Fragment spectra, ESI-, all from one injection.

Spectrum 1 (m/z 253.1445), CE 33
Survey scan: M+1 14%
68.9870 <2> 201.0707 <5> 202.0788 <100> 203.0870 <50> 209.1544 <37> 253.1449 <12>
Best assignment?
Precursor loses CO2 to 209.1544. Ion formula C14H21O4-; adduct and structure open. Much of the strong signal is not assigned to this ion. Elutes at 232 s.

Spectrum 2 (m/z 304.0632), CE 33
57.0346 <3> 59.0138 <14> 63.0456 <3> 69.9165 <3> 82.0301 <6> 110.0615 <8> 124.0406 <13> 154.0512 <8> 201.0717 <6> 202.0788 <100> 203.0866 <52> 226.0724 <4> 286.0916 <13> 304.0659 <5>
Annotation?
Small ions: 154.0512 C7H8NO3-, 124.0406 C6H6NO2-, 110.0615 C6H8NO-, 82.0301 C4H4NO-, 59.0138 C2H3O2-. No confident formula. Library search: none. The spectrum may be mixed. Elutes at 225 s.

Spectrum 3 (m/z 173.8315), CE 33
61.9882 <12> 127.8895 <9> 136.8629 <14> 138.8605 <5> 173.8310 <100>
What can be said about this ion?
Likely inorganic or metal-containing ion. Elutes at 212 s.

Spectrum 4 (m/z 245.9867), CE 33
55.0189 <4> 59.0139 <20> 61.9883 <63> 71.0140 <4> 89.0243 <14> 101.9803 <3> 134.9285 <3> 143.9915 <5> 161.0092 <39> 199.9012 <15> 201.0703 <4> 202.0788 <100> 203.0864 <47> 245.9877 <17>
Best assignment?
No confident formula. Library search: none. The spectrum may be mixed. Elutes at 258 s.

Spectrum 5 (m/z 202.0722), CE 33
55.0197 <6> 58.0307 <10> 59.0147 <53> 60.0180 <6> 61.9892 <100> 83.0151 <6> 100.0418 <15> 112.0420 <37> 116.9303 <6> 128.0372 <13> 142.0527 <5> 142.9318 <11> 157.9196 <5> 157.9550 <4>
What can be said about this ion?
Ion formula probably C8H12NO5-. This spectrum alone may not be enough to confirm it. The spectrum may be mixed. Elutes at 201 s.

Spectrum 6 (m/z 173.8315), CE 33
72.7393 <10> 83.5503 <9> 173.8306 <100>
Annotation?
Likely inorganic or metal-containing ion. This scan alone may not settle the call. Elutes at 230 s.

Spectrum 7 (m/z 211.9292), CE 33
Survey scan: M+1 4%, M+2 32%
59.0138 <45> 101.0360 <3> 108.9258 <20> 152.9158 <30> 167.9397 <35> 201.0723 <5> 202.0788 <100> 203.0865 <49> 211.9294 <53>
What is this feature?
Precursor loses CO2 to 167.9397. No confident formula. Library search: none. Elutes at 234 s.

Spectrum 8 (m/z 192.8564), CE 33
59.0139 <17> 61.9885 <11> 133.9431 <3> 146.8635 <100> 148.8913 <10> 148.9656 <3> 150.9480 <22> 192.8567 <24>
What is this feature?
Likely inorganic or metal-containing ion. The spectrum may be mixed. Elutes at 207 s.

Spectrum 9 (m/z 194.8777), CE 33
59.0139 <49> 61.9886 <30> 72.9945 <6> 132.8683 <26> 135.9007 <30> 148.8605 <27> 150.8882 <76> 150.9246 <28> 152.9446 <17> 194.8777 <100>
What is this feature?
Likely inorganic or metal-containing ion. The spectrum may be mixed. Elutes at 189 s.

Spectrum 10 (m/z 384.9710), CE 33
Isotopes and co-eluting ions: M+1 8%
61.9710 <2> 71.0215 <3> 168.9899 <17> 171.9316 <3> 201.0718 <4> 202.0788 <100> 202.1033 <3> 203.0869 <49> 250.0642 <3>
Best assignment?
Ranked ion formulas (unconfirmed): C16H11Cl2O5S- (59% of fragment height). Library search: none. Elutes at 247 s.

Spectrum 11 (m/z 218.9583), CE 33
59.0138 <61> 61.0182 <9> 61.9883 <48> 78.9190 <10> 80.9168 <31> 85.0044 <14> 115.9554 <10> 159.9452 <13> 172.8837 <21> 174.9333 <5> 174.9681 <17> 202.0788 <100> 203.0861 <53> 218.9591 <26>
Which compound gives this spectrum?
No confident formula. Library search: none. The spectrum may be mixed. Elutes at 248 s.

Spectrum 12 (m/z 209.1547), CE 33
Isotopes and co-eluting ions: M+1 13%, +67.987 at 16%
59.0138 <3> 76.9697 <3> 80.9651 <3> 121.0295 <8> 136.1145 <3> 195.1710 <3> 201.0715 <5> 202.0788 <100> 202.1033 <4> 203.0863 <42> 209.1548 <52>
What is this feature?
Ion formula C13H21O2-; adduct and structure open. Possibly formed in the source. Much of the strong signal is not assigned to this ion. Elutes at 234 s.

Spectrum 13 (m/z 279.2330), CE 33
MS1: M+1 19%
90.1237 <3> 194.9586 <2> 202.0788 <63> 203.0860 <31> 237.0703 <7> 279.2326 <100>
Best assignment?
Ion formula probably C18H31O2-. Elutes at 218 s.

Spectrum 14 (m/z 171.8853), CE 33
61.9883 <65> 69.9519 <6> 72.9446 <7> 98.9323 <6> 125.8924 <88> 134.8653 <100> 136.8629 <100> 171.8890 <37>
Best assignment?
Likely inorganic or metal-containing ion. The spectrum may be mixed. Elutes at 212 s.

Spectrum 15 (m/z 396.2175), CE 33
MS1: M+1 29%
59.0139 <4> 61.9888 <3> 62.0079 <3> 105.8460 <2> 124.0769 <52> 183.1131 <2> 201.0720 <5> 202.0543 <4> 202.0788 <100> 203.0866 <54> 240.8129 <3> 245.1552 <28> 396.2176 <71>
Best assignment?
Ranked ion formulas (unconfirmed): C24H30NO4- (76% of fragment height). Top candidate: [M-H]- of C24H31NO4. Under C24H30NO4-: fragments: 245.1552 C16H21O2-, 124.0769 C7H10NO-. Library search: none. Elutes at 248 s.

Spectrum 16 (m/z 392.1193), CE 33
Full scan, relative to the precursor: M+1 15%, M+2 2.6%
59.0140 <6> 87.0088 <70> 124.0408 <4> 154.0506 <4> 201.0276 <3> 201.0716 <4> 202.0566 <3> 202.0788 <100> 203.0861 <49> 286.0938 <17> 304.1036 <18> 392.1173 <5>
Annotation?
Small ions: 87.0088 C3H3O3-, 59.0140 C2H3O2-. Ranked ion formulas (unconfirmed): C16H21ClF2N3O4- (96% of fragment height). Top candidate: [M-H]- of C16H22ClF2N3O4. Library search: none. Elutes at 234 s.

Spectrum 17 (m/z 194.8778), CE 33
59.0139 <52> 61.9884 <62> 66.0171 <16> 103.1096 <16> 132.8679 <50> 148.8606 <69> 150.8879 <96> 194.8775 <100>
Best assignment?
Likely inorganic or metal-containing ion. The spectrum may be mixed. Elutes at 252 s.

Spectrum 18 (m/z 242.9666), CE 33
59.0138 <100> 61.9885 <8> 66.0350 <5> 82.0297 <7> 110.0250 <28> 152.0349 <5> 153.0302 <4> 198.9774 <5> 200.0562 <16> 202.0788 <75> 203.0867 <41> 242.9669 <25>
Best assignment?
No confident formula. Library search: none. The spectrum may be mixed. Elutes at 227 s.

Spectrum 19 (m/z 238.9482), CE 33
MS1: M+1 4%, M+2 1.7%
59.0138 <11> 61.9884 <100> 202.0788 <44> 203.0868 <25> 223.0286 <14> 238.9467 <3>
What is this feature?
Likely salt cluster ion: C2H5N2O7PK-. Elutes at 232 s.

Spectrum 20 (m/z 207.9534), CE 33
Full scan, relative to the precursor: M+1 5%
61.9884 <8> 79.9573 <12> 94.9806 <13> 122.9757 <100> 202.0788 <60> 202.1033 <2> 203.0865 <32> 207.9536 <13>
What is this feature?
Likely inorganic or metal-containing ion. Elutes at 229 s.

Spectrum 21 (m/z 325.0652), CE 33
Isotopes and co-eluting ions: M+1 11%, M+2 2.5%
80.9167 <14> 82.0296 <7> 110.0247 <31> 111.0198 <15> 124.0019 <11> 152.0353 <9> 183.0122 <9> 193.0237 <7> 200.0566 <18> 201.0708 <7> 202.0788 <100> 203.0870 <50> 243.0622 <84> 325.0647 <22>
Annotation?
Small ions: 111.0198 C4H3N2O2-, 110.0247 C5H4NO2-, 82.0296 C4H4NO-. No confident formula. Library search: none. Elutes at 224 s.

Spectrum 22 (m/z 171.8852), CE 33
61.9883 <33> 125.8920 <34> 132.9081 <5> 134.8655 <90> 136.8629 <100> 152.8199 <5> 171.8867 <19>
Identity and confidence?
Likely inorganic or metal-containing ion. The spectrum may be mixed. Elutes at 241 s.

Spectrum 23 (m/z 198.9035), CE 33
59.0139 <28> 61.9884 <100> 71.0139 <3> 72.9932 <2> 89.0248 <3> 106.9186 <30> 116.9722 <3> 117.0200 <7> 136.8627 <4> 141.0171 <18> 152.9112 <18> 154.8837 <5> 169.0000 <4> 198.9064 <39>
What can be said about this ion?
Likely inorganic or metal-containing ion. The spectrum may be mixed. Elutes at 193 s.

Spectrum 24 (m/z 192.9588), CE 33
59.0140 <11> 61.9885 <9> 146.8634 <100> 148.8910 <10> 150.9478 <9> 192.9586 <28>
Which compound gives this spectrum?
Likely inorganic or metal-containing ion. The spectrum may be mixed. Elutes at 246 s.

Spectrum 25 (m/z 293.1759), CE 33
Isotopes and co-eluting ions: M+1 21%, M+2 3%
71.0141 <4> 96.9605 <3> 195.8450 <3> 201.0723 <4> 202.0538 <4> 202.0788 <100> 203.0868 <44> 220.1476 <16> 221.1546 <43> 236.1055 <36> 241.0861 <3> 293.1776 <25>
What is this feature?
Ion formula probably C17H25O4-. Much of the strong signal is not assigned to this ion. Elutes at 235 s.

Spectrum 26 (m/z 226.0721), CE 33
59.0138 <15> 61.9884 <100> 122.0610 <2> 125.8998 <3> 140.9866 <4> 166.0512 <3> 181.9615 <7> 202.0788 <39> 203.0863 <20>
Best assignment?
Ion formula probably C10H12NO5-. The spectrum may be mixed. Elutes at 209 s.

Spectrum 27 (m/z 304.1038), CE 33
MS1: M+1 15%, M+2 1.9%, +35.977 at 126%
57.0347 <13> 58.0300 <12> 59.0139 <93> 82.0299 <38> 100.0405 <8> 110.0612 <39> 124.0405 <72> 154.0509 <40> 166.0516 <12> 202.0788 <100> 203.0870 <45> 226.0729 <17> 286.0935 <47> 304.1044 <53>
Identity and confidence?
Precursor loses H2O to 286.0935, C6H12O6 to 124.0405. Ion formula C12H18NO8-; adduct and structure open. Another ion of the same compound would help confirm this. Elutes at 210 s.

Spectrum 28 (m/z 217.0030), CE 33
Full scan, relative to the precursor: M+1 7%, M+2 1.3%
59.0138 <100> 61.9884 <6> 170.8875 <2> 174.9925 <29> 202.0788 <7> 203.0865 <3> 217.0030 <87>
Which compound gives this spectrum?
Precursor loses C2H2O to 174.9925. Small ions: 59.0138 C2H3O2-. Ranked ion formulas (unconfirmed): C4H11O6P2- (59% of fragment height). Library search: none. Elutes at 187 s.

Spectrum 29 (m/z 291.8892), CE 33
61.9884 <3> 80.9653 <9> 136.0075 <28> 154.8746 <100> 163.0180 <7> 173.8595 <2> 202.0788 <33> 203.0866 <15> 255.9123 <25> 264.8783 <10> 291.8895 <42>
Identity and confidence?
Precursor loses HCN to 264.8783, HCl to 255.9123. No confident formula. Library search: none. Elutes at 198 s.

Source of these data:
Acquired on: Thermo Orbitrap Exploris 120
Study design: Tests whether loss of TIGAR in intestinal epithelium changes glycolysis and pentose phosphate pathway metabolites in mouse colon. Colon tissue from floxed control and epithelium-specific TIGAR knockout mice was compared with and without DSS-induced colitis, 3 mice per group.
Preparation in this study: 25 mg colon homogenized in cold 80% methanol, dried, reconstituted; HILIC (BEH Amide) LC on Orbitrap Exploris 120, negative ESI, m/z 70-1050; pooled QC injected every 10 runs.
Run type: pooled QC
This injection: material: Colon; chromatography: HILIC; ACQUITY UPLC BEH Amide (150 x 2.1 mm, 1.7 μm)
Dataset: The colon tissues from TIGARf/f mice,DSS-induced TIGARf/f mice,TIGARf/fVil1-Cre mice and DSS-induced TIGARf/fVil1-Cre mice
